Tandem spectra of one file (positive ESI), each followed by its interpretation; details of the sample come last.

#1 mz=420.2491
strong (>30%): 174.1275 [C12H16N+] 234.1490 [C14H20NO2+]
medium (5-30%): 57.0707 [C4H9+] 71.0861 [C5H11+] 74.0969 [C4H12N+] 85.1016 [C6H13+] 126.0919 [C7H12NO+] 128.0707 [C6H10NO2+] 149.0234 [C8H5O3+] 150.0270 156.9421 168.1024 [C9H14NO2+] 216.1397 293.1878 295.1639 300.7158 303.3146 359.2314
Assignment: Best ion formula, uncertain: C22H34N3O5+. (p = 0.76). It comes off at 303 s.

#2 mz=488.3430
strong (>30%): 89.0602 [C4H9O2+] 133.0861 [C6H13O3+]
medium (5-30%): 59.0496 [C3H7O+] 74.0971 87.0443 [C4H7O2+] 219.1463
weak (<5%): 107.0438 131.0701 177.0896 177.1117 216.8911 470.1978
Assignment: Likely formula C22H46O10 ([M+NH4]+, ion C22H50NO10+). Class: Organooxygen compounds. (p = 0.89). It comes off at 295 s.
Candidates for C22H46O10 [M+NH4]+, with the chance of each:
  CC(C)(C)OCCOCCOCCOCCOCCOCCOCCOCCOCCO (34%)
  CCCCOCCOCCOCCOCCOCCOCCOCCOCCOCCO (13%)
  CCC(C)OCCOCCOCCOCCOCCOCCOCCOCCOCCO (7%)
  CC(C)COCCOCCOCCOCCOCCOCCOCCOCCOCCO (3%)
  not listed (43%)

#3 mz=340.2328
strong (>30%): 59.0498 [C3H7O+] 114.0916
medium (5-30%): 69.0702 [C5H9+] 74.0970 96.0811 113.1073 117.0909 [C6H13O2+] 131.0706 [C6H11O3+] 209.1651 228.1586
weak (<5%): 89.0603 103.0752 [C5H11O2+] 115.0950 165.0757 226.1902 259.1320 305.1391 322.2483
Assignment: Ion formula C15H34NO7+; adduct and structure open. Class: Organooxygen compounds. A better scan would help confirm this. (p = 0.96). It comes off at 280 s.

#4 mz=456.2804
strong (>30%): 74.0970 103.0393 [C4H7O3+]
medium (5-30%): 59.0498 [C3H7O+] 87.0445 [C4H7O2+] 115.0757 [C6H11O2+] 147.0657 [C6H11O4+] 163.0963 [C7H15O4+] 218.8749 218.8999 303.3178
weak (<5%): 69.0704 [C5H9+] 89.0605 [C4H9O2+] 121.9042 175.0757 [C11H11O2+]
Assignment: Best ion formula, uncertain: C20H42NO10+. Class: Carboxylic acids and derivatives. (p = 0.78). It comes off at 302 s.

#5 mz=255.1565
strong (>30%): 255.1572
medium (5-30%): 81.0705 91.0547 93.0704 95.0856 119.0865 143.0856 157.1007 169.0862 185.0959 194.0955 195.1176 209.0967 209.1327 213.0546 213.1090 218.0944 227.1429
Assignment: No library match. Formula: undetermined. Precursor loses C3H6 to 213.1090. It comes off at 324 s.

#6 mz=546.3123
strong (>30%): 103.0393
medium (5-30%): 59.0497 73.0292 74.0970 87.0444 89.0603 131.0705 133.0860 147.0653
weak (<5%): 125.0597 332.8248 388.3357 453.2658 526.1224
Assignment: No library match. Ranked ion formulas (unconfirmed): C23H48NO13+, score 0.71. Under C23H48NO13+: fragment formulas: 147.0653 C6H11O4+, 133.0860 C6H13O3+, 131.0705 C6H11O3+, 103.0393 C4H7O3+, 89.0603 C4H9O2+, 87.0444 C4H7O2+, 73.0292 C3H5O2+, 59.0497 C3H7O+. It comes off at 278 s.

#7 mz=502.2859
strong (>30%): 103.0394 [C4H7O3+]
medium (5-30%): 73.0288 [C3H5O2+] 74.0970 87.0444 [C4H7O2+] 89.0601 [C4H9O2+] 131.0703 [C6H11O3+] 133.0856 [C6H13O3+] 147.0647 [C6H11O4+]
weak (<5%): 59.0500 [C3H7O+] 265.1967 271.9191 283.8643 286.9200 303.3299
Assignment: Best ion formula, uncertain: C21H44NO12+. This spectrum alone may not be enough to confirm it. (p = 0.75). It comes off at 268 s.

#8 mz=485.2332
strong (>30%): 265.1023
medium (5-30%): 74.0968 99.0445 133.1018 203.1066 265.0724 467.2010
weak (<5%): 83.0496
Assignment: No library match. Formula: undetermined. Small ions: 133.1018 C10H13+, 99.0445 C5H7O2+, 74.0968 C4H12N+. It comes off at 285 s.

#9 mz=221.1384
strong (>30%): 57.0705 [C4H9+] 59.0498 [C3H7O+] 73.0474 87.0445 [C4H7O2+] 91.0581 103.0393 [C4H7O3+] 103.0757 [C5H11O2+] 133.1011
medium (5-30%): 55.0548 [C4H7+] 89.0601 [C4H9O2+] 105.0699 [C8H9+] 119.0855 [C9H11+] 147.1163 161.0956 161.1323 175.0745 175.1115 203.1072
Assignment: Likely formula C10H20O5 ([M+H]+, ion C10H21O5+). (p = 0.77). It comes off at 290 s.

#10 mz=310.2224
strong (>30%): 89.0601 [C4H9O2+] 133.0860 [C6H13O3+] 292.1228
medium (5-30%): 54.0636 54.9540 59.0497 [C3H7O+] 62.9749 83.0857 [C6H11+] 88.9829 101.0601 [C5H9O2+] 107.0496 [C7H7O+] 125.0962 [C8H13O+] 135.0795 139.1112 [C9H15O+] 169.1224 [C10H17O2+] 182.0503
Assignment: Ion formula C14H32NO6+; adduct and structure open. Another ion of the same compound would help confirm this. (p = 0.94). It comes off at 321 s.

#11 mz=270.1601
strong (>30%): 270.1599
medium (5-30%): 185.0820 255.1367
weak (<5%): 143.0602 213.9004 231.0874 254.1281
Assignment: Best ion formula, uncertain: C16H20N3O+. It comes off at 277 s.

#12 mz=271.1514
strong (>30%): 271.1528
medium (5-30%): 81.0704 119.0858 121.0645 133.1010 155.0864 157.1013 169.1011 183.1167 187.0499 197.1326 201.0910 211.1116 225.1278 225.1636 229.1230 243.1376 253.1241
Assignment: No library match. Formula: undetermined. Small ions: 169.1011 C13H13+, 157.1013 C12H13+, 133.1010 C10H13+, 119.0858 C9H11+, 81.0704 C6H9+. It comes off at 325 s.

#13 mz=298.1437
strong (>30%): 231.0803 [C17H11O+] 249.0911 [C17H13O2+] 298.1446 [C18H20NO3+ (precursor)]
medium (5-30%): 55.0550 [C4H7+] 83.0860 [C6H11+] 126.0916 [C7H12NO+] 203.0849 [C16H11+] 218.1936 218.2194 221.0954 234.0672 [C16H10O2+•] 280.1312
weak (<5%): 86.0603 [C4H8NO+] 142.0568 173.0598 193.1023 [C15H13+] 223.0758 [C15H11O2+] 263.1266
Assignment: Likely formula C18H19NO3 ([M+H]+, ion C18H20NO3+). Class: Aporphines. (p = 0.70). It comes off at 287 s.
Candidates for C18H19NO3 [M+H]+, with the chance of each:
  CN1CCc2ccc(CO)c3c2C1Cc1ccc(O)c(O)c1-3 (19%)
  not listed (81%)

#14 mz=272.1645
strong (>30%): 69.0706 [C5H9+] 105.0703 [C8H9+] 147.1167 [C11H15+] 158.1903
medium (5-30%): 57.0704 [C4H9+] 71.0860 [C5H11+] 73.0652 [C4H9O+] 97.0651 [C6H9O+] 119.0860 [C9H11+] 138.0549 [C7H8NO2+] 142.1227 [C8H16NO+] 149.0958 [C10H13O+] 160.1330 195.1012 221.7918 230.1179 [C14H16NO2+] 254.0849 254.1155
Assignment: [M+H]+ of C17H21NO2, probably Diphenhydramine-N-oxide, C[N+](C)([O-])CCOC(c1ccccc1)c1ccccc1. Class: Benzene and substituted derivatives. A better scan would help confirm this. (p = 0.85). It comes off at 311 s.
Candidates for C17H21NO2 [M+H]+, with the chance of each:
  Diphenhydramine-N-oxide, C[N+](C)([O-])CCOC(c1ccccc1)c1ccccc1 (85%)
  not listed (15%)

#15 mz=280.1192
strong (>30%): 180.0809 [C13H10N+] 207.0917 [C14H11N2+] 235.0977 [C14H11N4+]
medium (5-30%): 153.0705 [C12H9+] 178.0781 190.0649 206.0844 [C14H10N2+•]
weak (<5%): 58.0657 95.0924 120.0817 167.0726 191.0720 192.0666 192.0836 205.0758 223.0979 [C13H11N4+] 234.1495 262.1463
Assignment: [M+H]+ of C15H13N5O; best candidate, uncertain: N-[[4-[2-(2H-tetrazol-5-yl)phenyl]phenyl]methyl]formamide, O=CNCc1ccc(-c2ccccc2-c2nn[nH]n2)cc1. Class: Benzene and substituted derivatives. (p = 0.63). It comes off at 293 s.
Candidates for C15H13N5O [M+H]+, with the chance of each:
  N-[[4-[2-(2H-tetrazol-5-yl)phenyl]phenyl]methyl]formamide, O=CNCc1ccc(-c2ccccc2-c2nn[nH]n2)cc1 (63%)
  not listed (37%)

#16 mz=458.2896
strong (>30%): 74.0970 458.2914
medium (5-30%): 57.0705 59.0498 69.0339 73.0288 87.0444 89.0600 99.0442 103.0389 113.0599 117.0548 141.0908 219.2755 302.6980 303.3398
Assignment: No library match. Formula: undetermined. Small ions: 141.0908 C8H13O2+, 117.0548 C5H9O3+, 113.0599 C6H9O2+, 103.0389 C4H7O3+, 99.0442 C5H7O2+, 89.0600 C4H9O2+, 87.0444 C4H7O2+, 73.0288 C3H5O2+, 69.0339 C4H5O+. Commonly read as 89.0600 (polyethylene glycol unit), though other structures fit. It comes off at 275 s.

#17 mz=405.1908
strong (>30%): 69.0343 [C4H5O+] 74.0971 83.0495 [C5H7O+] 97.0652 [C6H9O+] 109.0652 [C7H9O+] 119.0855 [C9H11+] 123.0114 135.0804 [C9H11O+] 137.0599 [C8H9O2+] 303.3349 387.1942 405.1939 [C22H29O7+ (precursor)]
medium (5-30%): 81.0697 [C6H9+] 93.0697 [C7H9+] 105.0701 [C8H9+] 121.0643 [C8H9O+] 149.0959 [C10H13O+] 239.1447
Assignment: Likely formula C22H28O7 ([M+H]+, ion C22H29O7+). (p = 0.86). It comes off at 272 s.

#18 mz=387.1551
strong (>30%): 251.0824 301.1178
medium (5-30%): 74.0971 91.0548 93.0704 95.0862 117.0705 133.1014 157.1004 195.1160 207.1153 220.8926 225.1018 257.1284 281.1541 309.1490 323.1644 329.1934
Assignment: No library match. Formula: undetermined. Precursor loses C6H10O5 to 225.1018. Small ions: 133.1014 C10H13+, 117.0705 C9H9+, 93.0704 C7H9+, 91.0548 C7H7+. It comes off at 321 s.

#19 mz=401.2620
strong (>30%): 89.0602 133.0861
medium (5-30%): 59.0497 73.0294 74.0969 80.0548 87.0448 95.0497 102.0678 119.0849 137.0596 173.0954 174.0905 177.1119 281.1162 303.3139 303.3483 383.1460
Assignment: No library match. Formula: undetermined. Small ions: 133.0861 C6H13O3+, 95.0497 C6H7O+, 89.0602 C4H9O2+, 74.0969 C4H12N+, 59.0497 C3H7O+. Commonly read as 133.0861 (polyethylene glycol unit), 89.0602 (polyethylene glycol unit), though other structures fit. It comes off at 267 s.

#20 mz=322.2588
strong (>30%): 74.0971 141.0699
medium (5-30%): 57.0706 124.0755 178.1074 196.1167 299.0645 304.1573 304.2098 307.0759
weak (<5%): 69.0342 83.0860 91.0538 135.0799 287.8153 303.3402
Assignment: Best ion formula, uncertain: C16H36NO5+. It comes off at 307 s.

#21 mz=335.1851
strong (>30%): 141.0910 [C8H13O2+]
medium (5-30%): 69.0704 [C5H9+] 95.0857 [C7H11+] 105.0702 [C8H9+] 107.0860 [C8H11+] 109.0650 [C7H9O+] 123.0804 [C8H11O+] 135.0804 [C9H11O+] 157.1020 [C12H13+] 171.1164 [C13H15+] 173.0964 [C12H13O+] 187.1116 [C13H15O+] 201.1270 [C14H17O+] 229.1227 [C15H17O2+] 243.1382 [C16H19O2+] 271.1324 [C17H19O3+] 289.1430 [C17H21O4+] 335.1841 [C19H27O5+ (precursor)]
Assignment: Likely formula C19H26O5 ([M+H]+, ion C19H27O5+). (p = 0.84). It comes off at 280 s.

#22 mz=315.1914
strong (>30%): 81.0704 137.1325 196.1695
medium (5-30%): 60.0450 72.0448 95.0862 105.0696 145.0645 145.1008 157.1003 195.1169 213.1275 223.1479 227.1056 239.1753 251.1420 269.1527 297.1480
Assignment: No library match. Ranked ion formulas (unconfirmed): C15H27N2O5+, score 0.86. If right, neutral C15H26N2O5, [M+H]+. Under C15H27N2O5+: peaks explained: 239.1753 C13H23N2O2+, 196.1695 C12H22NO+, 145.1008 C11H13+, 145.0645 C10H9O+, 137.1325 C10H17+, 105.0696 C8H9+, 95.0862 C7H11+, 81.0704 C6H9+, 72.0448 C3H6NO+, 60.0450 C2H6NO+. It comes off at 312 s.

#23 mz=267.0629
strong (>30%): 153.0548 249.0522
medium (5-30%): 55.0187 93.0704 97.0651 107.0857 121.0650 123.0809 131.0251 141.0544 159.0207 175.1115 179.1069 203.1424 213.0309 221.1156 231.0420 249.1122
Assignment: Reads as calcium adduct ion (CaC7H17NO7+). (p = 0.50). It comes off at 296 s.

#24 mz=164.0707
strong (>30%): 136.0756 [C8H10NO+] 164.0702 [C9H10NO2+ (precursor)]
medium (5-30%): 91.0544 [C7H7+] 93.0701 [C7H9+] 108.0806 [C7H10N+] 140.9822
weak (<5%): 55.9348 81.9454 90.9480 95.0489 116.9661 117.9657 126.0560 140.0708 146.0595 153.1315
Assignment: Ion formula C9H10NO2+; adduct and structure open. A better scan would help confirm this. (p = 0.98). It comes off at 291 s.

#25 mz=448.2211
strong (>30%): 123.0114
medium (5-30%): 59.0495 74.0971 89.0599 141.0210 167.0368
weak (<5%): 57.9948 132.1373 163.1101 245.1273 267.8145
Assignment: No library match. Formula: undetermined. Small ions: 89.0599 C4H9O2+, 59.0495 C3H7O+. Commonly read as 89.0599 (polyethylene glycol unit), though other structures fit. It comes off at 281 s.

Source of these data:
Source given for the study: environmental samples
MS platform: Q Exactive HF
Preparation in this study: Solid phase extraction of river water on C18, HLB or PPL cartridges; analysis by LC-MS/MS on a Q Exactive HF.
This injection: material: river water dissolved organic matter; extract: HLB solid phase extraction
Data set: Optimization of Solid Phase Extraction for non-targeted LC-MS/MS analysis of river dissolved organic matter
